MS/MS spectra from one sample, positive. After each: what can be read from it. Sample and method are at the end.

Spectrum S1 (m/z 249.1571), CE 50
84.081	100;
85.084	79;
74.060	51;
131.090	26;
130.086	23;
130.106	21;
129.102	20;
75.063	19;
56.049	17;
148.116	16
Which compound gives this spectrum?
Low-mass fragments fit 130.086 C6H12NO2+, 129.102 C6H13N2O+, 84.081 C5H10N+, 74.060 C3H8NO+, 56.049 C3H6N+. The spectrum may be mixed. Eluted at 14.1 min.

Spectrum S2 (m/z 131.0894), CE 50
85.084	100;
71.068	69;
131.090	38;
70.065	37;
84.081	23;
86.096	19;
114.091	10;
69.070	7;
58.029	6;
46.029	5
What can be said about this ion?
Ion formula C6H12NO2+; adduct and structure open. What was isolated is the M+1 isotope of that ion. The spectrum may be mixed. Eluted at 14.0 min.

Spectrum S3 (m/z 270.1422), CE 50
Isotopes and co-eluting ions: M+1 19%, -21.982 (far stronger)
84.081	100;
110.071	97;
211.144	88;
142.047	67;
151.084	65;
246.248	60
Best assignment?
Best ion formula, uncertain: C10H21N3NaO4+. Class: Carboxylic acids and derivatives. A better scan would help confirm this. Eluted at 14.0 min.
Annotated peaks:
  84.081: C5H10N+
  110.071: C5H8N3+
  142.047: C4H9NNaO3+
  151.084: C6H12N2NaO+
Candidates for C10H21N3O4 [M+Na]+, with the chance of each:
  Lysyl threonine, CC(O)C(NC(=O)C(N)CCCCN)C(=O)O, p=0.10
  something else, p=0.90

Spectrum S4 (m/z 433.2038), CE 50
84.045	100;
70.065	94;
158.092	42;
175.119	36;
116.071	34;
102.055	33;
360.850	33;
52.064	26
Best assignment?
Tentatively glutamylglutamylarginine, NC(N)=NCCCC(NC(=O)C(CCC(=O)O)NC(=O)C(N)CCC(=O)O)C(=O)O or a related isomer (C16H28N6O8, [M+H]+). Class: Polypeptides. A better scan would help confirm this. Eluted at 14.1 min.
Annotated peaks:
  70.065: C4H8N+
  84.045: C4H6NO+
  102.055: C4H8NO2+
  116.071: C5H10NO2+
  158.092: C6H12N3O2+
  175.119: C6H15N4O2+
Candidates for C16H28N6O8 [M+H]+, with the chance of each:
  glutamylglutamylarginine, NC(N)=NCCCC(NC(=O)C(CCC(=O)O)NC(=O)C(N)CCC(=O)O)C(=O)O, p=0.12
  something else, p=0.88

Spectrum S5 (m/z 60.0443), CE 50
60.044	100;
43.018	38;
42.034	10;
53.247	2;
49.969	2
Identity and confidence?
Ion formula C2H6NO+; adduct and structure open. Class: Carboximidic acids and derivatives. May be an in-source fragment. Eluted at 14.1 min.
Annotated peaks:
  42.034: C2H4N+ loss of H2O
  43.018: C2H3O+ loss of NH3
  60.044: C2H6NO+ precursor

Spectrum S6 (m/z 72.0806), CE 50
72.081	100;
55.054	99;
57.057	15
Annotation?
Ion formula C4H10N+; adduct and structure open. May be an in-source fragment. Eluted at 13.9 min.
Annotated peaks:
  55.054: C4H7+ loss of NH3
  72.081: C4H10N+ precursor

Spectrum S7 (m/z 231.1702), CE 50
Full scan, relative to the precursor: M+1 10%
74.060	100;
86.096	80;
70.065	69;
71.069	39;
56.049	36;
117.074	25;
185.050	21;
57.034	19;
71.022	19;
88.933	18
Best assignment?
Ion C11H23N2O3+, likely [M+H]+ of C11H22N2O3; structure open. Class: Carboxylic acids and derivatives. Eluted at 14.0 min.
Annotated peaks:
  56.049: C3H6N+
  57.034: C3H5O+
  70.065: C4H8N+
  74.060: C3H8NO+
  86.096: C5H12N+

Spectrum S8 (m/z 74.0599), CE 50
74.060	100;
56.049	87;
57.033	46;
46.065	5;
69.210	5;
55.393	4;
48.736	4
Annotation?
Ion C3H8NO+, likely [M+H]+ of C3H7NO; structure open. Eluted at 14.0 min.
Annotated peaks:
  46.065: C2H8N+ loss of CO
  56.049: C3H6N+ loss of H2O
  57.033: C3H5O+ loss of NH3
  74.060: C3H8NO+ precursor
Candidates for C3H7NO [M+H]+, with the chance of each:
  Aminoacetone, CC(=O)CN, p=0.39
  Propanamide, CCC(N)=O, p=0.09
  2-aminoprop-2-en-1-ol, C=C(N)CO, p=0.03
  something else, p=0.49

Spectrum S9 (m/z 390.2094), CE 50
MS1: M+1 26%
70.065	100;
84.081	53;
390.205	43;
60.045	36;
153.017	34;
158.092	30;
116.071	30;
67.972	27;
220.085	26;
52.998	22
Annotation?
Ion C14H28N7O6+, likely [M+H]+ of C14H27N7O6; structure open. Class: Polypeptides. A better scan would help confirm this. Eluted at 14.0 min.
Annotated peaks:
  60.045: C2H6NO+
  70.065: C4H8N+
  84.081: C5H10N+
  116.071: C5H10NO2+
  158.092: C6H12N3O2+
  220.085: C11H12N2O3+•
  390.205: C14H28N7O6+ precursor

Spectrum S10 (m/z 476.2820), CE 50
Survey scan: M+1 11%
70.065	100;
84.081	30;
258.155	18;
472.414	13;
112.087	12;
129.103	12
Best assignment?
Best ion formula, uncertain: C19H38N7O7+. Eluted at 14.0 min.
Annotated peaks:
  70.065: C4H8N+
  84.081: C5H10N+
  112.087: C5H10N3+
  129.103: C6H13N2O+
  258.155: C10H20N5O3+

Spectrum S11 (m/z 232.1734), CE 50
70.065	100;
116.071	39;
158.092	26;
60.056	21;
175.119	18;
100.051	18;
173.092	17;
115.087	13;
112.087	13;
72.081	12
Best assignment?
Ion C11H23N2O3+, likely [M+H]+ of C11H22N2O3; structure open. Class: Carboxylic acids and derivatives. What was isolated is the M+1 isotope of that ion. The spectrum may be mixed. Eluted at 14.1 min.

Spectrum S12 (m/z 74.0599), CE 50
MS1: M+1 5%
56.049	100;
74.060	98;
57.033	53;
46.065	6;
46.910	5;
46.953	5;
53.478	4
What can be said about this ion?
Ion formula C3H8NO+; adduct and structure open. May be an in-source fragment. Eluted at 14.1 min.
Annotated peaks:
  46.065: C2H8N+ loss of CO
  56.049: C3H6N+ loss of H2O
  57.033: C3H5O+ loss of NH3
  74.060: C3H8NO+ precursor

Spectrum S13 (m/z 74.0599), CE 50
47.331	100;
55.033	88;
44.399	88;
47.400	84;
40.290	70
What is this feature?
Ion formula C3H8NO+; adduct and structure open. A better scan would help confirm this. Some main peaks are unassigned, so the spectrum may be mixed. Eluted at 14.1 min.

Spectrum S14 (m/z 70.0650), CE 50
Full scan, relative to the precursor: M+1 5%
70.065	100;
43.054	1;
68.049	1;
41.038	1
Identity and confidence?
Ion formula C4H8N+; adduct and structure open. May be an in-source fragment. Eluted at 14.0 min.
Annotated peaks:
  41.038: C3H5+ loss of CH3N
  43.054: C3H7+ loss of HCN
  70.065: C4H8N+ precursor

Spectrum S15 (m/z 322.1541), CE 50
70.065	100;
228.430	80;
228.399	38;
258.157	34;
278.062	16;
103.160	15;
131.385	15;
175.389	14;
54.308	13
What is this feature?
Ion formula C11H24N5O4S+; adduct and structure open. A better scan would help confirm this. Some main peaks are unassigned, so the spectrum may be mixed. Eluted at 14.0 min.

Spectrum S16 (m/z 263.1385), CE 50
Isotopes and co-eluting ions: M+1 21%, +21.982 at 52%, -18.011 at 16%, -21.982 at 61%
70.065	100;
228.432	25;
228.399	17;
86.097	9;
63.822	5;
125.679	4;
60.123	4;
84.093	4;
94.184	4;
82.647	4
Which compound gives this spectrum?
Best ion formula, uncertain: C14H19N2O3+. Eluted at 14.0 min.
Annotated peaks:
  70.065: C4H8N+
  86.097: C5H12N+
Candidates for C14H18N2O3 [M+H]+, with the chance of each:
  Prolylyphenylalanine, O=C(O)C(Cc1ccccc1)NC(=O)C1CCCN1, p=0.16
  something else, p=0.84

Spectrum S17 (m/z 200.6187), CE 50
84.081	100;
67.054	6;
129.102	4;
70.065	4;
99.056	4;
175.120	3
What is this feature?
Unassigned. Eluted at 14.1 min.

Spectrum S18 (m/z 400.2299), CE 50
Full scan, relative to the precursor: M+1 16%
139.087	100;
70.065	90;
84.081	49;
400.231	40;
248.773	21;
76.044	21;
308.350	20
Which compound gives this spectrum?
Low-mass fragments fit 84.081 C5H10N+, 70.065 C4H8N+. Eluted at 14.1 min.

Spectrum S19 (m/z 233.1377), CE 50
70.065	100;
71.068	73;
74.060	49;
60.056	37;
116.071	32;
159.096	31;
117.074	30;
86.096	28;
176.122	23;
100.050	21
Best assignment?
Low-mass fragments fit 100.050 C3H6N3O+, 86.096 C5H12N+, 74.060 C3H8NO+, 70.065 C4H8N+. The spectrum may be mixed. Eluted at 14.1 min.

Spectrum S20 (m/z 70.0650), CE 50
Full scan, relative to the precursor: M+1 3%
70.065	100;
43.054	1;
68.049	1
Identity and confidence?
Ion formula C4H8N+; adduct and structure open. May be an in-source fragment. Eluted at 13.9 min.
Annotated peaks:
  43.054: C3H7+ loss of HCN
  70.065: C4H8N+ precursor

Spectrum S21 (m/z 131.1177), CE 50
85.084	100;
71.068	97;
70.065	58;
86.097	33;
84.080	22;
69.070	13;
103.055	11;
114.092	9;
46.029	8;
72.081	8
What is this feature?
Ion formula C6H15N2O+; adduct and structure open. Some main peaks are unassigned, so the spectrum may be mixed. The spectrum may be mixed. Eluted at 14.0 min.

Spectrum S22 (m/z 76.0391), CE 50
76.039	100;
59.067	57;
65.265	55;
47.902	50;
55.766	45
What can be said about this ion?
Best ion formula, uncertain: C2H6NO2+. A better scan would help confirm this. Some main peaks are unassigned, so the spectrum may be mixed. Eluted at 14.0 min.

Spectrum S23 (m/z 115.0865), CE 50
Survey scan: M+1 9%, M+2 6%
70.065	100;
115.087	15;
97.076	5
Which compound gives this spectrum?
Ion formula C5H11N2O+; adduct and structure open. Class: Carboxylic acids and derivatives. Eluted at 14.0 min.
Annotated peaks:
  70.065: C4H8N+ loss of CH3NO
  97.076: C5H9N2+ loss of H2O
  115.087: C5H11N2O+ precursor
Candidates, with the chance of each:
  3-aminopiperidin-2-one, NC1CCCNC1=O as [M+H]+, p=0.27
  Ornithine, NCCCC(N)C(=O)O as [M+H-H2O]+, p=0.27
  prolinamide, NC(=O)C1CCCN1 as [M+H]+, p=0.07
  something else, p=0.39

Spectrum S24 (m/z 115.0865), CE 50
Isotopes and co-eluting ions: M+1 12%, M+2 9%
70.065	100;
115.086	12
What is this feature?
Ion formula C5H11N2O+; adduct and structure open. Class: Carboxylic acids and derivatives. A better scan would help confirm this. Eluted at 14.1 min.
Annotated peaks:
  70.065: C4H8N+ loss of CH3NO
  115.086: C5H11N2O+ precursor
Candidates, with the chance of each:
  Ornithine, NCCCC(N)C(=O)O as [M+H-H2O]+, p=0.30
  prolinamide, NC(=O)C1CCCN1 as [M+H]+, p=0.07
  3-aminopiperidin-2-one, NC1CCCNC1=O as [M+H]+, p=0.04
  something else, p=0.59

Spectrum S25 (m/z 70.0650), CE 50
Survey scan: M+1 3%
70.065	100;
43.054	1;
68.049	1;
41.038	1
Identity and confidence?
Ion formula C4H8N+; adduct and structure open. May be an in-source fragment. Eluted at 14.1 min.
Annotated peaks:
  41.038: C3H5+ loss of CH3N
  43.054: C3H7+ loss of HCN
  70.065: C4H8N+ precursor

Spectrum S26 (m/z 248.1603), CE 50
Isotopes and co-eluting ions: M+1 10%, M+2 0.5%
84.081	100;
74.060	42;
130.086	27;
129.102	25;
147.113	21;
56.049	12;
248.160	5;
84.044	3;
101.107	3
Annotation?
Likely Thr-Lys, CC(O)C(N)C(=O)NC(CCCCN)C(=O)O or a close isomer (C10H21N3O4, [M+H]+). Eluted at 14.1 min.
Annotated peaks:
  56.049: C3H6N+
  74.060: C3H8NO+
  84.081: C5H10N+
  129.102: C6H13N2O+
  130.086: C6H12NO2+
  147.113: C6H15N2O2+
  248.160: C10H22N3O4+ precursor
Candidates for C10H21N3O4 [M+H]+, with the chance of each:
  Thr-Lys, CC(O)C(N)C(=O)NC(CCCCN)C(=O)O, p=0.73
  something else, p=0.27

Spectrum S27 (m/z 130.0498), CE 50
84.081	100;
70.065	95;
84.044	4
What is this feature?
Best ion formula, uncertain: C5H8NO3+. May be an in-source fragment. The spectrum may be mixed. Eluted at 14.0 min.

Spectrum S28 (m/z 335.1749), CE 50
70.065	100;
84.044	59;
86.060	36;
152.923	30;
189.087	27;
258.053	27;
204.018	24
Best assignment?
Best ion formula, uncertain: C21H23N2O2+. Eluted at 14.0 min.
Annotated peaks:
  70.065: C4H8N+
  84.044: C4H6NO+
  86.060: C4H8NO+

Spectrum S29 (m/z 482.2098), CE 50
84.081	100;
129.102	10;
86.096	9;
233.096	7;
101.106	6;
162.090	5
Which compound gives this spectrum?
Low-mass fragments fit 129.102 C6H13N2O+, 86.096 C5H12N+, 84.081 C5H10N+. Eluted at 14.1 min.

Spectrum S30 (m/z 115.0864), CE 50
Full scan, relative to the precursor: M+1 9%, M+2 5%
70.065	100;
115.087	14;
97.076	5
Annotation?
Ion formula C5H11N2O+; adduct and structure open. Class: Carboxylic acids and derivatives. Eluted at 13.9 min.
Annotated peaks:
  70.065: C4H8N+ loss of CH3NO
  97.076: C5H9N2+ loss of H2O
  115.087: C5H11N2O+ precursor
Candidates, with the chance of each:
  3-aminopiperidin-2-one, NC1CCCNC1=O as [M+H]+, p=0.14
  Ornithine, NCCCC(N)C(=O)O as [M+H-H2O]+, p=0.14
  prolinamide, NC(=O)C1CCCN1 as [M+H]+, p=0.07
  something else, p=0.65

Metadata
Instrument: Thermo Orbitrap Exploris 240
Run type: pooled QC
Sample: material: Bacterial cells
Dataset: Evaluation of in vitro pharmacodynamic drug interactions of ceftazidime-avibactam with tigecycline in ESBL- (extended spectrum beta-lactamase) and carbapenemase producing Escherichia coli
